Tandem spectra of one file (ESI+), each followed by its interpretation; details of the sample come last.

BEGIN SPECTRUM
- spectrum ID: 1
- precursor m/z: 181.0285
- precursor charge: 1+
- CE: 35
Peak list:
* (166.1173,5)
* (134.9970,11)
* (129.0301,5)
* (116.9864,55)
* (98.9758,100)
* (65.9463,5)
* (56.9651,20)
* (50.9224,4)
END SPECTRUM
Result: Reads as inorganic or metal-containing ion. Confidence 0.80. Eluted at 513 s.

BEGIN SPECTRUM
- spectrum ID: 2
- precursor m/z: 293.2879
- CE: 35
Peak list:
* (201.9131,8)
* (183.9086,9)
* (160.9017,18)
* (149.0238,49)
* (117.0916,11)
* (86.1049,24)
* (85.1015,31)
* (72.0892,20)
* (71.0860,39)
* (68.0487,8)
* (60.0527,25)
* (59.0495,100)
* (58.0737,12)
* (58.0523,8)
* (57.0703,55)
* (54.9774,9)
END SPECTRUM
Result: Ion C16H38NO3+, likely [M+NH4]+ of C16H34O3; structure open. The selected precursor is its M+1 isotope peak. Confidence 0.89. Eluted at 514 s.

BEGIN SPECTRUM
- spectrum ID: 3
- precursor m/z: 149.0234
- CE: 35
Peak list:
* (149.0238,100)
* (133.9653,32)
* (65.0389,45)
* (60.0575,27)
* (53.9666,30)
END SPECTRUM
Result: Composition C8H5O3+; not identified further. Possibly formed in the source. Eluted at 514 s.

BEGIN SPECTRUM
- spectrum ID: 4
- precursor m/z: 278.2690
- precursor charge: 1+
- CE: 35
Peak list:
* (219.0573,3)
* (201.0468,2)
* (149.0238,7)
* (121.0865,14) "C5H13O3+ (loss of C10H23N)"
* (103.0759,79) "C5H11O2+ (loss of C10H25NO)"
* (85.1016,21) "C6H13+ (loss of C9H23NO3)"
* (71.0859,32) "C5H11+"
* (59.0495,100) "C3H7O+"
* (57.0702,30) "C4H9+"
END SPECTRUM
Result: Tentatively 1-[2-(2-methoxyethoxy)ethoxy]decane, CCCCCCCCCCOCCOCCOC or a related isomer (C15H32O3, [M+NH4]+). Likely class: Organooxygen compounds. Confidence 0.52. Eluted at 514 s.
Ranked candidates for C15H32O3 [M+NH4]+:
1-[2-(2-methoxyethoxy)ethoxy]decane, CCCCCCCCCCOCCOCCOC, p=0.52
2-(1-decoxypropan-2-yloxy)ethanol, CCCCCCCCCCOCC(C)OCCO, p=0.04
none of these, p=0.44

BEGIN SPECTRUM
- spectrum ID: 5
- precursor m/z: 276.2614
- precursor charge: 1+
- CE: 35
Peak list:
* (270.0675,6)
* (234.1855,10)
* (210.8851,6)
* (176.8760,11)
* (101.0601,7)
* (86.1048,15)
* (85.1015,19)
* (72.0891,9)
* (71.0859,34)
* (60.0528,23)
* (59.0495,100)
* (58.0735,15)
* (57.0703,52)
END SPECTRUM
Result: Ion C16H35O3+, likely [M+H]+ of C16H34O3; structure open. The selected precursor is its M+1 isotope peak. Confidence 0.92. Eluted at 514 s.

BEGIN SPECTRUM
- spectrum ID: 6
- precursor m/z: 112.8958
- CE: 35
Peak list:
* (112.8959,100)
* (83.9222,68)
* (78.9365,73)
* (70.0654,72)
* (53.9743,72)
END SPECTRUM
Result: Reads as inorganic or metal-containing ion. Confidence 0.65. Eluted at 515 s.

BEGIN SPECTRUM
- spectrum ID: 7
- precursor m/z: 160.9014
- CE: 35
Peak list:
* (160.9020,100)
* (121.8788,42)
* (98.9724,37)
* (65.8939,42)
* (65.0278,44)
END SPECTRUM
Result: Reads as inorganic or metal-containing ion. Confidence 0.65. Eluted at 515 s.

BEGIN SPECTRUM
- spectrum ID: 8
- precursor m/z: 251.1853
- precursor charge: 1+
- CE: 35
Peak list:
* (204.8061,4)
* (176.8759,18)
* (135.8367,5)
* (121.9086,4)
* (106.8672,4)
* (94.9297,5)
* (78.1101,4)
* (68.9587,4)
* (65.0508,4)
* (63.0544,5)
* (59.0495,100) "C3H7O+ (loss of C9H20O4)"
* (57.0337,14) "C3H5O+ (loss of C9H22O4)"
END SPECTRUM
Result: Tentatively Tetrapropylene glycol, CC(O)COC(C)COC(C)COC(C)CO (C12H26O5, [M+H]+). A better scan would help confirm this. Confidence 0.61. Eluted at 515 s.
Ranked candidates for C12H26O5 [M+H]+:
Tetrapropylene glycol, CC(O)COC(C)COC(C)COC(C)CO, p=0.61
CC(O)COC(C)COCC(C)OCC(C)O, p=0.06
CCC(O)OC(C)COCC(C)OC(O)CC, p=0.03
none of these, p=0.30

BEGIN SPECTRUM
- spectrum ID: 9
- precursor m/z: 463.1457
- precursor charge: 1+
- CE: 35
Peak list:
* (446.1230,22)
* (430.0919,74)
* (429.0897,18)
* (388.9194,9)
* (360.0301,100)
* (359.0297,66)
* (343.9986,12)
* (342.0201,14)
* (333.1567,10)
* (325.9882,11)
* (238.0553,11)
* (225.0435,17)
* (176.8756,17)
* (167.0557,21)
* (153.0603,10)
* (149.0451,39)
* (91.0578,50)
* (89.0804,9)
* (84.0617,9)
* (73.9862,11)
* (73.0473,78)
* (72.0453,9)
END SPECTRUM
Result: Reads as siloxane background ion. Confidence 0.95. Eluted at 515 s.

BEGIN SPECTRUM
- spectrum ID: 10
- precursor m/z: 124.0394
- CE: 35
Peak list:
* (124.0399,100) "C6H6NO2+ precursor"
* (103.0738,14)
* (96.0447,36) "C5H6NO+ (loss of CO)"
* (80.0497,44) "C5H6N+ (loss of CO2)"
* (70.8830,13)
END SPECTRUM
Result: Likely nicotinic acid, O=C(O)c1cccnc1 or a close isomer (C6H5NO2, [M+H]+). Likely class: Pyridines and derivatives. Confidence 0.80. Eluted at 516 s.
Ranked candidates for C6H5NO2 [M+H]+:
nicotinic acid, O=C(O)c1cccnc1, p=0.48
Isonicotinic acid, O=C(O)c1ccncc1, p=0.21
none of these, p=0.31

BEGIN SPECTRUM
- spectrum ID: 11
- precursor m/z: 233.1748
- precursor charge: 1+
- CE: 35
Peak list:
* (150.0979,6)
* (59.0495,43) "C3H7O+ (loss of C9H18O3)"
* (57.0338,100) "C3H5O+ (loss of C9H20O3)"
* (52.9574,7)
* (52.9274,7)
END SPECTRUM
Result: Ion formula probably C12H25O4+. Confidence 0.83. Eluted at 516 s.

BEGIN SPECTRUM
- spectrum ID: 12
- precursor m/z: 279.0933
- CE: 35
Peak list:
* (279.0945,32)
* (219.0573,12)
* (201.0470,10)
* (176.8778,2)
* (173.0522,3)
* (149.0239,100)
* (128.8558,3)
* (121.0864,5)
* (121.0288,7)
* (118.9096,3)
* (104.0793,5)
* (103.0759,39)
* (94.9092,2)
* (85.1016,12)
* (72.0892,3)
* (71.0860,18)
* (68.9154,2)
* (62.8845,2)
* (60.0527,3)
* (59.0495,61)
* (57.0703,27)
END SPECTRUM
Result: Ion formula probably C18H16OP+. The spectrum may be mixed. Eluted at 516 s.

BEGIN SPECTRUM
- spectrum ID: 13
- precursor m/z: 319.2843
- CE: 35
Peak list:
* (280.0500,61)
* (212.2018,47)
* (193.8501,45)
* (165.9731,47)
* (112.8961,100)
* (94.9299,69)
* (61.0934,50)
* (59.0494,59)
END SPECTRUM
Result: Ion formula probably C18H39O4+. Another ion of the same compound would help confirm this. Much of the strong signal is not assigned to this ion. Eluted at 517 s.

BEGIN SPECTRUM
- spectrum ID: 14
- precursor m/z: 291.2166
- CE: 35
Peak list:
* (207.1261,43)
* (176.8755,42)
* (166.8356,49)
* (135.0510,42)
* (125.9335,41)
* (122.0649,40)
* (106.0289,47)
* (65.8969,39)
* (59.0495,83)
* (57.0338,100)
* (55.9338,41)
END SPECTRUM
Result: Ion formula probably C15H31O5+. Much of the strong signal is not assigned to this ion. Eluted at 517 s.

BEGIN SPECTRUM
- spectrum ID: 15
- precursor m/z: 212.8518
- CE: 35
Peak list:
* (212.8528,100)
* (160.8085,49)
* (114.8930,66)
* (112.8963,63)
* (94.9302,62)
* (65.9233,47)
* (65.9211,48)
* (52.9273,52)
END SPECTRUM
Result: Reads as inorganic or metal-containing ion. Confidence 0.65. Eluted at 517 s.

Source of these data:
Source: Vibrio cholerae
MS platform: Thermo Fusion Orbitrap
Study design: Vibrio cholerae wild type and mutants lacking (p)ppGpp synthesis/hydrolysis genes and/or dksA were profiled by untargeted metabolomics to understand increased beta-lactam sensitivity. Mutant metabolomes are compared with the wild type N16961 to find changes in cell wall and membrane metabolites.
Method: hilic pos
Material: bacterial cells
Strain: N16961 background
Sample: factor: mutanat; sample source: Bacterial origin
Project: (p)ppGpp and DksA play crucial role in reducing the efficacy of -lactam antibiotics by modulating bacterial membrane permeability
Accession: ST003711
